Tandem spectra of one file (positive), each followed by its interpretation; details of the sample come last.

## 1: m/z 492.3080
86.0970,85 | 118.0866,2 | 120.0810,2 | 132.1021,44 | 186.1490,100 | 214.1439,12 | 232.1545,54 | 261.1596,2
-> By mass alone: 132.1021 C6H14NO2+, 86.0970 C5H12N+. Candidate ion formulas, none certain: C24H47NO7P+ (97% of fragment height); C26H42N3O6+ (100% of fragment height). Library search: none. Retention 4.5 min.

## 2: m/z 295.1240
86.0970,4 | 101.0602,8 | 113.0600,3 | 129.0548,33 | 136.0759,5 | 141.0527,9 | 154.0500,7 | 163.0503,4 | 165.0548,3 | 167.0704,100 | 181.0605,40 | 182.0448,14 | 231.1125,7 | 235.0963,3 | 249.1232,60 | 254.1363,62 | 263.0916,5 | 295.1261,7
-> By mass alone: 136.0759 C8H10NO+. No confident formula. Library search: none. Retention 4.6 min.

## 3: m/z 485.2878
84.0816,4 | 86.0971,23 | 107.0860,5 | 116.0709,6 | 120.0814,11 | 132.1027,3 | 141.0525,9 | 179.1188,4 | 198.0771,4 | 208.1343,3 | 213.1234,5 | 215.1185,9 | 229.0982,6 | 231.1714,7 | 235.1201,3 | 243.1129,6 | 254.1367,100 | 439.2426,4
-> By mass alone: 120.0814 C8H10N+, 116.0709 C5H10NO2+, 86.0971 C5H12N+. No confident formula. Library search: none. Retention 4.6 min.

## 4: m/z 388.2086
86.0983,8 | 120.0826,5 | 126.0916,7 "C7H12NO+" | 130.0501,5 "C5H8NO3+" | 144.1021,9 "C7H14NO2+" | 155.1180,7 "C8H15N2O+" | 195.1124,17 "C10H15N2O2+" | 223.1082,19 "C11H15N2O3+" | 225.1599,16 "C12H21N2O2+" | 227.1390,7 "C11H19N2O3+" | 229.1018,4 | 253.1546,4 | 255.1575,6 | 271.1654,100 "C13H23N2O4+" | 275.1027,5 "C14H15N2O4+" | 285.1817,4 | 299.1620,4 "C14H23N2O5+ (loss of C3H7NO2)" | 342.1871,12
-> Tentative composition C17H30N3O7+. (p = 0.59). Retention 4.8 min.

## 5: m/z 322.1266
86.0971,15 "C5H12N+" | 91.0549,5 "C7H7+" | 120.0811,15 "C8H10N+" | 121.0844,4 | 132.1023,5 "C6H14NO2+" | 152.0320,5 "C5H7NNaO3+" | 163.0861,4 | 191.1182,4 | 193.0841,7 "C9H14NaO3+" | 209.0925,4 | 232.1278,14 | 258.1492,8 | 276.1173,9 | 276.1623,4 | 278.1333,9 | 304.1157,7 "C14H19NNaO5+ (loss of H2O)" | 304.1554,4 | 322.1264,100 "C14H21NNaO6+ precursor"
-> Tentative composition C14H21NNaO6+. (p = 0.67). Retention 4.9 min.

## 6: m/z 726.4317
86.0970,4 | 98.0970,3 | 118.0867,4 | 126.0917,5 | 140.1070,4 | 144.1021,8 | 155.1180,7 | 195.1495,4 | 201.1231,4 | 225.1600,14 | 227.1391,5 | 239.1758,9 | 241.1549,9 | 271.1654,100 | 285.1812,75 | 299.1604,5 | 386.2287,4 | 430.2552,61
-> By mass alone: 144.1021 C7H14NO2+, 126.0917 C7H12NO+. No confident formula. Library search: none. Retention 4.9 min.

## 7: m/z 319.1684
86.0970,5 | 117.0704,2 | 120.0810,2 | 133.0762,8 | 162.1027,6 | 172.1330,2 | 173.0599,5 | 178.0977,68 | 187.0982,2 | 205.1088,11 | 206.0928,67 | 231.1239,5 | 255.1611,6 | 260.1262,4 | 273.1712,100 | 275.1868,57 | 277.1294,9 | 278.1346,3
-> By mass alone: 162.1027 C9H12N3+, 133.0762 C8H9N2+. No confident formula. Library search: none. Retention 5.0 min.

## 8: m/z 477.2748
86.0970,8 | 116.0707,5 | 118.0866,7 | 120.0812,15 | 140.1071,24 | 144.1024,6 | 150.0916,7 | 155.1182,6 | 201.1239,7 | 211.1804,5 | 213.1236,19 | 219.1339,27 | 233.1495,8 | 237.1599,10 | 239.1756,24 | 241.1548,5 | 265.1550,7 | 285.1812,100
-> By mass alone: 155.1182 C8H15N2O+, 150.0916 C9H12NO+, 144.1024 C7H14NO2+, 120.0812 C8H10N+, 118.0866 C5H12NO2+, 116.0707 C5H10NO2+, 86.0970 C5H12N+. Candidate ion formulas, none certain: C29H37N2O4+ (100% of fragment height). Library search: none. Retention 5.0 min.

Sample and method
Source: Alteromonas
Instrument: Q Exactive
Sample metadata: extract: PPL SPE, not acidified; genotype: wild type; medium: iron-supplemented medium
Study: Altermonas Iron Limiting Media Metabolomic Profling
Tags: Altermonas, Petrobactin, Siderophores, Metabolomics
